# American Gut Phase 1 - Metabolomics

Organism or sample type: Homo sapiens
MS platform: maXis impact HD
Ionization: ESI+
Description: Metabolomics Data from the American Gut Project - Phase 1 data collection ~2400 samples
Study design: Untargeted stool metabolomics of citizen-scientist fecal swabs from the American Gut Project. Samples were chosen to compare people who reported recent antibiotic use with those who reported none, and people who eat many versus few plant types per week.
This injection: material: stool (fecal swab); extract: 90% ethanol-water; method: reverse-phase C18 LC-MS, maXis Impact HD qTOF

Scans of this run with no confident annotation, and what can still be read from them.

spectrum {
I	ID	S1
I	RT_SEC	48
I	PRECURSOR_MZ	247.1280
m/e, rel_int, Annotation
84.0429, 15, 
118.0851, 69, C5H12NO2+ (loss of C5H7NO3)
119.0934, 22, 
139.0930, 7, 
156.1017, 25, C8H14NO2+ (loss of C2H5NO3)
174.9527, 11, 
176.1219, 9, 
184.0972, 19, C9H14NO3+ (loss of CH5NO2)
202.0572, 13, 
202.1101, 12, 
203.0595, 5, 
205.0133, 9, 
211.1466, 6, 
229.1308, 6, 
230.1048, 32, 
247.1284, 100, precursor
}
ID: Best ion formula, uncertain: C10H19N2O5+. Likely class: Carboxylic acids and derivatives.
Ranked candidates for C10H18N2O5 [M+H]+: gamma-glutamylvaline, CC(C)C(NC(=O)CCC(N)C(=O)O)C(=O)O (0.30); 2-amino-5-[[(1S)-1-carboxybutyl]amino]-5-oxopentanoic acid, CCCC(NC(=O)CCC(N)C(=O)O)C(=O)O (0.09); something else (0.61)

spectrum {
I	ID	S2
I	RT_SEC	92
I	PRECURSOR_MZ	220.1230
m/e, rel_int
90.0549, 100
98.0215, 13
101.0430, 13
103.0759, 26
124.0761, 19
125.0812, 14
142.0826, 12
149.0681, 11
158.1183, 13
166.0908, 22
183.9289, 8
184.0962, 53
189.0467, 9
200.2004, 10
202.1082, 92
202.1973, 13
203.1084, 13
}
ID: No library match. Formula: undetermined. Losses from the precursor: 3 H2O to 166.0908.

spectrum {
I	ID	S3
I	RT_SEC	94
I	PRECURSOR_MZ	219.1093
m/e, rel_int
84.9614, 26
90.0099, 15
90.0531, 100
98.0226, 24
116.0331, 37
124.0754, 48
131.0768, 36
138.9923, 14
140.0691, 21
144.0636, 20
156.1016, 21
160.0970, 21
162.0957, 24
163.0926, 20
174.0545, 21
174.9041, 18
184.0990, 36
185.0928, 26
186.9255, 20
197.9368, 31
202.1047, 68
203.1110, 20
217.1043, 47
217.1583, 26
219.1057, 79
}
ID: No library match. Formula: undetermined. Small ions: 160.0970 C7H14NO3+, 116.0331 C4H6NO3+, 98.0226 C4H4NO2+.

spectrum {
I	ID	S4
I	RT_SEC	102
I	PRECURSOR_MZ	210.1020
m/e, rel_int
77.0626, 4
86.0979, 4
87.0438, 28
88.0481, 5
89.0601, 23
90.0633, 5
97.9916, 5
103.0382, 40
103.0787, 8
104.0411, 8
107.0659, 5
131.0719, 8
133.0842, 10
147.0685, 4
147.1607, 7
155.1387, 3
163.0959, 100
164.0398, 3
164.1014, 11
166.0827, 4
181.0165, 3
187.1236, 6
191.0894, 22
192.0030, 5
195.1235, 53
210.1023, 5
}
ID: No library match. Formula: undetermined. Small ions: 89.0601 C4H9O2+, 87.0438 C4H7O2+. Commonly read as 89.0601 (polyethylene glycol unit), though other structures fit.

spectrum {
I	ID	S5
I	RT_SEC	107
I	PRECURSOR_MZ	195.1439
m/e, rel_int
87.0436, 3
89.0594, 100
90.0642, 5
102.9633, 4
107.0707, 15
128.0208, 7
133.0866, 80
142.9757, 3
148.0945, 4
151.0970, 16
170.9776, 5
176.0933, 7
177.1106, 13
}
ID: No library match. Formula candidates: C6H19N4O3+ 0.21.

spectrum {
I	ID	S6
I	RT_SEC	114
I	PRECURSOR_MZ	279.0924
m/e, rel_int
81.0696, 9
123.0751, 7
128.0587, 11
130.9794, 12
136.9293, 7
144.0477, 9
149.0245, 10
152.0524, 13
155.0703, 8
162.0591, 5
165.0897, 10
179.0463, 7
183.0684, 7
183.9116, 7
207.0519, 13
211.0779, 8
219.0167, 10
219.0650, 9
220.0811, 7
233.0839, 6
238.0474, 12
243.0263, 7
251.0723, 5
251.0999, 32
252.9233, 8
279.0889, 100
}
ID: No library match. Formula: undetermined.

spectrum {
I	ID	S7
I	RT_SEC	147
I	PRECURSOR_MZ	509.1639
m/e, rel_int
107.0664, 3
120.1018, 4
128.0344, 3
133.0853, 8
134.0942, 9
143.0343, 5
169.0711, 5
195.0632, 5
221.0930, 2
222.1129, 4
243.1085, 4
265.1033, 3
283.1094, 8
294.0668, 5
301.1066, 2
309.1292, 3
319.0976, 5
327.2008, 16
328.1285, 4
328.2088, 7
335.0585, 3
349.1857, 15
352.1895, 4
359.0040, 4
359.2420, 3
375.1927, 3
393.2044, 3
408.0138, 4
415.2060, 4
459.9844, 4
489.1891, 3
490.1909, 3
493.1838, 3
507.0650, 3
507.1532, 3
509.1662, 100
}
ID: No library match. Formula: undetermined. Small ions: 128.0344 C5H6NO3+, 120.1018 C5H14NO2+.

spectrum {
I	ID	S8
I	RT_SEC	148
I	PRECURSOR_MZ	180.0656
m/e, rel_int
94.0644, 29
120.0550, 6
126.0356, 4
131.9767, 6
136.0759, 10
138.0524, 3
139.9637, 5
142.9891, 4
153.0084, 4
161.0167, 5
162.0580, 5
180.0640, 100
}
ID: Tentatively 4-Acetamidobenzoic acid, CC(=O)Nc1ccc(C(=O)O)cc1 (C9H9NO3, [M+H]+).

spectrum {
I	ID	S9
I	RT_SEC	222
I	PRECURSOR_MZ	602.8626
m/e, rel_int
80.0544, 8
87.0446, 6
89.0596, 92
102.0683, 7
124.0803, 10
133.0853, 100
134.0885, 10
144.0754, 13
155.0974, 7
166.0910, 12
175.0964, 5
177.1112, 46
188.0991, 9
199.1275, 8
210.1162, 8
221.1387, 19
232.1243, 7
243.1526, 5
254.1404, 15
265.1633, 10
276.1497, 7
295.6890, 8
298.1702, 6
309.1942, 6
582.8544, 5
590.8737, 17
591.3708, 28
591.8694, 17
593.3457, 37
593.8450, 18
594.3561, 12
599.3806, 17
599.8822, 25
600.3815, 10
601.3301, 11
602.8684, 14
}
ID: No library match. Formula: undetermined. Small ions: 89.0596 C4H9O2+, 87.0446 C4H7O2+. Commonly read as 89.0596 (polyethylene glycol unit), though other structures fit.

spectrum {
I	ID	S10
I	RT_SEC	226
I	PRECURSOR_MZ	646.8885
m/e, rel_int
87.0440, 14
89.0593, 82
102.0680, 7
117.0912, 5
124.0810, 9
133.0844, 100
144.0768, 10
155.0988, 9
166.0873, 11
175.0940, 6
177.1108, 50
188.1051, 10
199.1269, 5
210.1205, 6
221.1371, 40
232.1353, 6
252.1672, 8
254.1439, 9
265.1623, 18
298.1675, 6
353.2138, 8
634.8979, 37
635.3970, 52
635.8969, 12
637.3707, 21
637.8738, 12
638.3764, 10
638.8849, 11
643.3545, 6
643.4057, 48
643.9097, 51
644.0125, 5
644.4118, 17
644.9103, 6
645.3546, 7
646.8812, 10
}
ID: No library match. Formula: undetermined. Small ions: 117.0912 C6H13O2+, 89.0593 C4H9O2+, 87.0440 C4H7O2+. Commonly read as 89.0593 (polyethylene glycol unit), though other structures fit.

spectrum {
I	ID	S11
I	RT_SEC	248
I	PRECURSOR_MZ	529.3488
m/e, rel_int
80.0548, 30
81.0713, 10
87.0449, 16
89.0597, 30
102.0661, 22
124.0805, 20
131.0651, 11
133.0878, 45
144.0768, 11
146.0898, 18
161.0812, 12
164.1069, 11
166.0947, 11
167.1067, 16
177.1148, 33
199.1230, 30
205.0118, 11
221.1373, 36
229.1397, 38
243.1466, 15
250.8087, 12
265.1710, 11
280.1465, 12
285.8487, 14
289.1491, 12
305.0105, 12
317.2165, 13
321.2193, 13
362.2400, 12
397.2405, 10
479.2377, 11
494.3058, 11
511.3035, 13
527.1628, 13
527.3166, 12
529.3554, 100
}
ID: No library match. Formula: undetermined. Small ions: 164.1069 C10H14NO+, 89.0597 C4H9O2+. Commonly read as 89.0597 (polyethylene glycol unit), though other structures fit.

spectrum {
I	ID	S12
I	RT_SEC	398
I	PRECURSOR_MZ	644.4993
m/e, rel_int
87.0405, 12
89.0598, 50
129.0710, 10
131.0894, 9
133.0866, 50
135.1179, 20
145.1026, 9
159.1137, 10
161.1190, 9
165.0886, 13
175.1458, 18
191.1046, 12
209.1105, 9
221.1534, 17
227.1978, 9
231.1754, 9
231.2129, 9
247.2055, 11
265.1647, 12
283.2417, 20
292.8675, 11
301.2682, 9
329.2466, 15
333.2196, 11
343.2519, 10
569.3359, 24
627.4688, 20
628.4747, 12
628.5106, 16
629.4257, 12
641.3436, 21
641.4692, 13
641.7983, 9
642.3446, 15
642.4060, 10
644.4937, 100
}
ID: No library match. Formula: undetermined. Small ions: 133.0866 C6H13O3+, 89.0598 C4H9O2+. Commonly read as 133.0866 (polyethylene glycol unit), 89.0598 (polyethylene glycol unit), though other structures fit.

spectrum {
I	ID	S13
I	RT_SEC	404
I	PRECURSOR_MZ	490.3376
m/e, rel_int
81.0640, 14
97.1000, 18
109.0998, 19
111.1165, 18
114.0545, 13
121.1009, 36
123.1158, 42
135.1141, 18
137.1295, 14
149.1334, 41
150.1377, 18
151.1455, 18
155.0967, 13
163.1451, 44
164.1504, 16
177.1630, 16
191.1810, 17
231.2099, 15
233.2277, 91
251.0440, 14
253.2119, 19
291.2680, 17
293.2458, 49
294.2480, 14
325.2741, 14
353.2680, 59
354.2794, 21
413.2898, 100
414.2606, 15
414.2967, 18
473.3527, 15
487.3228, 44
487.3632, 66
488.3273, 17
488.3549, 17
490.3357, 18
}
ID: Best ion formula, uncertain: C25H48NO8+. Another ion of the same compound would help confirm this.

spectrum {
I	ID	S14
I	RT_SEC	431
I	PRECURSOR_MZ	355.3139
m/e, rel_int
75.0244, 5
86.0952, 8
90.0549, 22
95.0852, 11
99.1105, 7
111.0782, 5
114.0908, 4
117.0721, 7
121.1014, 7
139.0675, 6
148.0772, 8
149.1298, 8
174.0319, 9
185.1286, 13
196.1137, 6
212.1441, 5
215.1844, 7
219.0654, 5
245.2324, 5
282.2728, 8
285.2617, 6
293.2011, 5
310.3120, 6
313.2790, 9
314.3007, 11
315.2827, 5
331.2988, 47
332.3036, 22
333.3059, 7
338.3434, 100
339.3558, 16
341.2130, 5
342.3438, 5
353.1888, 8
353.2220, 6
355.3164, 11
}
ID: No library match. Formula: undetermined. Small ions: 121.1014 C9H13+, 95.0852 C7H11+, 90.0549 C3H8NO2+.

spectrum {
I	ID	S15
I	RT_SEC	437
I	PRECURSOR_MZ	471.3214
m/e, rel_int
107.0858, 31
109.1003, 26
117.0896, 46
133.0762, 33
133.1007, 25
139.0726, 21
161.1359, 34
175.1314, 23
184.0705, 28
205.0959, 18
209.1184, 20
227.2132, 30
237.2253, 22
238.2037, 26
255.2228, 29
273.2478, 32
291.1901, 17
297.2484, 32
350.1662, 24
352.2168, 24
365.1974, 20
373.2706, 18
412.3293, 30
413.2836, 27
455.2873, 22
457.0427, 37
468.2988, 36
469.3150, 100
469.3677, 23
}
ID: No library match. Formula: undetermined. Small ions: 133.1007 C10H13+, 109.1003 C8H13+, 107.0858 C8H11+.
